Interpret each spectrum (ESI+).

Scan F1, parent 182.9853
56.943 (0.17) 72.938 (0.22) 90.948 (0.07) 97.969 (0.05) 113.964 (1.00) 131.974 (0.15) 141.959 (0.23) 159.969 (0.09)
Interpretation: Likely inorganic or metal-containing ion. Estimated probability 0.80. Retention time: 15 s.

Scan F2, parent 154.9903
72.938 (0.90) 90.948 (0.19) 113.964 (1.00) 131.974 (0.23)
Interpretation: Likely inorganic or metal-containing ion. Estimated probability 0.80. Retention time: 15 s.

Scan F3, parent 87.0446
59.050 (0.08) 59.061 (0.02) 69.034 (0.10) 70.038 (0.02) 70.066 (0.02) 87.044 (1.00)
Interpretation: Losses from the precursor: H2O to 69.034, CO to 59.050. By mass alone: 69.034 C4H5O+, 59.050 C3H7O+. Retention time: 21 s.

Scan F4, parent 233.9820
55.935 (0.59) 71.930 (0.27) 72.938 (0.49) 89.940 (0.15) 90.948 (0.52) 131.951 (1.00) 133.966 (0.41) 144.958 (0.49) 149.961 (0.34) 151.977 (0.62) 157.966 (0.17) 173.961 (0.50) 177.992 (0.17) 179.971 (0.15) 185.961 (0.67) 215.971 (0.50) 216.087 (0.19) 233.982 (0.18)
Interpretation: Likely inorganic or metal-containing ion. Estimated probability 0.80. Retention time: 23 s.

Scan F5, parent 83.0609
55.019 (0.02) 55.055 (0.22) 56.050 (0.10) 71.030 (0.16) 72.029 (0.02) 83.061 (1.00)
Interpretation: Losses from the precursor: HCN to 56.050. By mass alone: 56.050 C3H6N+, 55.055 C4H7+. Retention time: 24 s.

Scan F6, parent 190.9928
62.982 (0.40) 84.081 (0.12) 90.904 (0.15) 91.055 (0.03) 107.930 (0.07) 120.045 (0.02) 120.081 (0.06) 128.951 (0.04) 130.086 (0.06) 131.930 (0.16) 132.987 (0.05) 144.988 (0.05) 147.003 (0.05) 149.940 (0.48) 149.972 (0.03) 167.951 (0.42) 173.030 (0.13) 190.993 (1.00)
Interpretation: Likely inorganic or metal-containing ion. Estimated probability 0.80. Retention time: 24 s.

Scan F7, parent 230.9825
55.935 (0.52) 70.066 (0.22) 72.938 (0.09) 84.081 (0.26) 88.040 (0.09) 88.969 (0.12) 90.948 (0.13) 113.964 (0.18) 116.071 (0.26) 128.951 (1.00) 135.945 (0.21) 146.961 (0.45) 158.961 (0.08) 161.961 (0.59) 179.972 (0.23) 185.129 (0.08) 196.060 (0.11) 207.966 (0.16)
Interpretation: Likely inorganic or metal-containing ion. Estimated probability 0.80. Retention time: 25 s.

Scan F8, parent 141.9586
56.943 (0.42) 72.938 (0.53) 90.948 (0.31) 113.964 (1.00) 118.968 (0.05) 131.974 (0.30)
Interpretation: Likely inorganic or metal-containing ion. Estimated probability 0.80. Retention time: 29 s.

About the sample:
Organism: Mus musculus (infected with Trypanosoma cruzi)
Instrument: Q Exactive
Preparation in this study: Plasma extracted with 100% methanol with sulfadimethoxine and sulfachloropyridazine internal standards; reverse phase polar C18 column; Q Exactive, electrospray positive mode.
Run details: latitude and longitude as deposited: 35.19 N, 97.44 W; health: acute Chagas disease; material: blood plasma; treatment: carnitine; extract: methanol (100%); method: polar C18, positive mode, Q Exactive
Title: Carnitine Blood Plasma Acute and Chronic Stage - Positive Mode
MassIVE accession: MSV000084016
